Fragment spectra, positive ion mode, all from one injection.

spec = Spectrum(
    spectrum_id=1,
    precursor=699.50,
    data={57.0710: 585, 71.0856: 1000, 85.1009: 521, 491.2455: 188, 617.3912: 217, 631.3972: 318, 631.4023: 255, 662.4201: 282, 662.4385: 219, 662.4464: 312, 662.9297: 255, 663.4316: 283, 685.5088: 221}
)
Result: By mass alone: 85.1009 C6H13+, 71.0856 C5H11+. Retention time: 17.6 min.

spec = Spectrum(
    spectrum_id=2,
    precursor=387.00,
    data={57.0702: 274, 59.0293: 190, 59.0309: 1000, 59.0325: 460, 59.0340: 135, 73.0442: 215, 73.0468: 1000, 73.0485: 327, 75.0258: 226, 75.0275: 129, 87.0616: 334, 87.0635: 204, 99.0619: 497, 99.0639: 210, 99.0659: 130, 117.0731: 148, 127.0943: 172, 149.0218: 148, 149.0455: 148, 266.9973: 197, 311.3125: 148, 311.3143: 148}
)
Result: By mass alone: 149.0455 C6H5N4O+, 57.0702 C4H9+. Retention time: 19.9 min.

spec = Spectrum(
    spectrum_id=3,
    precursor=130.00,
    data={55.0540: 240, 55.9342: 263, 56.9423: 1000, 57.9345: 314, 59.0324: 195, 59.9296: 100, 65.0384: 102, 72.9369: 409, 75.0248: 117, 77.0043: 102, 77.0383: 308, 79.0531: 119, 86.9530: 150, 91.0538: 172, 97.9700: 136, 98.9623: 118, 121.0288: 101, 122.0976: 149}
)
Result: Unknown. Retention time: 18.1 min.

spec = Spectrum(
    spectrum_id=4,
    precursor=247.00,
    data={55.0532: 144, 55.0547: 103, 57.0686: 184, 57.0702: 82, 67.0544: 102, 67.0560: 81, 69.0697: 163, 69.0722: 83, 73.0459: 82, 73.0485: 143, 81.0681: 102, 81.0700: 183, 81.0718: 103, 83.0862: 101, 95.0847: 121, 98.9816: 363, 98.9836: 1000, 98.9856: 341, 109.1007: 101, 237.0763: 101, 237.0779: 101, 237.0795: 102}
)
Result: By mass alone: 67.0544 C5H7+, 55.0547 C4H7+. Retention time: 18.1 min.

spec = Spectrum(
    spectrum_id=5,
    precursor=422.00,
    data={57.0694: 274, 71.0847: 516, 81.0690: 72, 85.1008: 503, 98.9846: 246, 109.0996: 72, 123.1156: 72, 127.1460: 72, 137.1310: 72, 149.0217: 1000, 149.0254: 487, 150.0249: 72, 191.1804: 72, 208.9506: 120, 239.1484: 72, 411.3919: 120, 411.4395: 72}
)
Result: By mass alone: 85.1008 C6H13+. Retention time: 18.2 min.

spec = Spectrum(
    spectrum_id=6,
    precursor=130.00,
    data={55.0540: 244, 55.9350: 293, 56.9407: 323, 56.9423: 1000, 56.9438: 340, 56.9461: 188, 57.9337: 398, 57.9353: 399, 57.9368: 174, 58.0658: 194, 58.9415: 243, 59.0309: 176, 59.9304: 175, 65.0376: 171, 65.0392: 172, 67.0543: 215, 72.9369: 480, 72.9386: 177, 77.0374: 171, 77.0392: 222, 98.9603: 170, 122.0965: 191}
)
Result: Not annotated. Retention time: 19.4 min.

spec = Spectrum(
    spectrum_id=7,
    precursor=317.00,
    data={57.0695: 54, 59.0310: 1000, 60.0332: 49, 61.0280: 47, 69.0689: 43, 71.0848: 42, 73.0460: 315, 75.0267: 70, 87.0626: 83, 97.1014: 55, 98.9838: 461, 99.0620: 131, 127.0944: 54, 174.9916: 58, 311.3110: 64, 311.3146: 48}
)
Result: By mass alone: 97.1014 C7H13+, 57.0695 C4H9+. Retention time: 19.5 min.

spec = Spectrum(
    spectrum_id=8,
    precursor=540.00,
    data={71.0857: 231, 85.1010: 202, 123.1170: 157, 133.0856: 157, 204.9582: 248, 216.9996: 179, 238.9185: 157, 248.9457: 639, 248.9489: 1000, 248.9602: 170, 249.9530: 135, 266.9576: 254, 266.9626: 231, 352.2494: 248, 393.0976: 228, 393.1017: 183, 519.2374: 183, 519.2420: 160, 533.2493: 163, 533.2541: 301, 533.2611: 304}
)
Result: By mass alone: 133.0856 C6H13O3+, 123.1170 C9H15+, 85.1010 C6H13+, 71.0857 C5H11+. Often a marker: 133.0856 (polyethylene glycol unit); isomers are possible. Retention time: 17.7 min.

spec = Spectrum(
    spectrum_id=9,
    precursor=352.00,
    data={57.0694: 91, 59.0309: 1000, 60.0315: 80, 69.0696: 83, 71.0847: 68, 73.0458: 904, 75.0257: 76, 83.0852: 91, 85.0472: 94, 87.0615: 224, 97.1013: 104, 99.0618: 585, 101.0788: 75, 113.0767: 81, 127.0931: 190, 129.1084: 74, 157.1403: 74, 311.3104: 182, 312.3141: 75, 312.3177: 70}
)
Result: By mass alone: 97.1013 C7H13+, 83.0852 C6H11+, 69.0696 C5H9+. Retention time: 19.0 min.

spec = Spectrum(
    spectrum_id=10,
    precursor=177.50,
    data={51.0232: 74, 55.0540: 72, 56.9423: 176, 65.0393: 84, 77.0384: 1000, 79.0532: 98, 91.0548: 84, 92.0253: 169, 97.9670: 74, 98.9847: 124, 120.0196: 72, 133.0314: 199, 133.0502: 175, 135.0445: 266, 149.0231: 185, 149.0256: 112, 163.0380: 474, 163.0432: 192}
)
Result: Unassigned. Retention time: 17.9 min.

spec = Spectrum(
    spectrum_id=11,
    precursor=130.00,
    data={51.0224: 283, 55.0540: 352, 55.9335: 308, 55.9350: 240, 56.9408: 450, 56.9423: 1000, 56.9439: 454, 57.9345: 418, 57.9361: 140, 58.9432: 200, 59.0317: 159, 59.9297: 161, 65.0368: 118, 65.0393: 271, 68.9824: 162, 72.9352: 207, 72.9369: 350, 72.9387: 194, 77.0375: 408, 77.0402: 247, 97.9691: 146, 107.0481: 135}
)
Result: Unassigned. Retention time: 18.9 min.

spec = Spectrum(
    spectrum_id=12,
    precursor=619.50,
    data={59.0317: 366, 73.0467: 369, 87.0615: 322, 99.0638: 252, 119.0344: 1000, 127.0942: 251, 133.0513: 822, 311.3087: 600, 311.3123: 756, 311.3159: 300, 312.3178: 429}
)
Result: By mass alone: 133.0513 C6H5N4+, 119.0344 C4H7O4+. Retention time: 20.0 min.

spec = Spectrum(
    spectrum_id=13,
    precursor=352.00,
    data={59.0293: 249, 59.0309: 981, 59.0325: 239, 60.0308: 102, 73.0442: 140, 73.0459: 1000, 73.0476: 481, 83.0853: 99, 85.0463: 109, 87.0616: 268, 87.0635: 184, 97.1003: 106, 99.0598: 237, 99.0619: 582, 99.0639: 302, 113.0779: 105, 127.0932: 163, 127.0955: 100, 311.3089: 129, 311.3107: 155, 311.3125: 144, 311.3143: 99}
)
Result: By mass alone: 83.0853 C6H11+. Retention time: 19.8 min.

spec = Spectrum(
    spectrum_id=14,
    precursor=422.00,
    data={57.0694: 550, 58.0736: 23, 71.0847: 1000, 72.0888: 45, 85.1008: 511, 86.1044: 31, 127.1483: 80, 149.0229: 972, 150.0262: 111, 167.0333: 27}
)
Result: By mass alone: 127.1483 C9H19+, 85.1008 C6H13+. Retention time: 17.5 min.

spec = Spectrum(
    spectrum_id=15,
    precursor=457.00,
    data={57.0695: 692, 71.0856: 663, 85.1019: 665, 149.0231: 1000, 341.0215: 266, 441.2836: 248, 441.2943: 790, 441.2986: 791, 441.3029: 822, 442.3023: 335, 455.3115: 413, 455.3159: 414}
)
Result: By mass alone: 149.0231 C8H5O3+, 71.0856 C5H11+, 57.0695 C4H9+. Often a marker: 149.0231 (phthalate); isomers are possible. Retention time: 18.1 min.

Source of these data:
Source given for the study: Water
Study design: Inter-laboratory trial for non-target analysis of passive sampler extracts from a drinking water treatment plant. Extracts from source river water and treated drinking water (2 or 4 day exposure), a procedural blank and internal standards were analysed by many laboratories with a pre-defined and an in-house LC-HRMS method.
Material: drinking water passive sampler extract
Method: in-house method, reversed-phase LC-HRMS
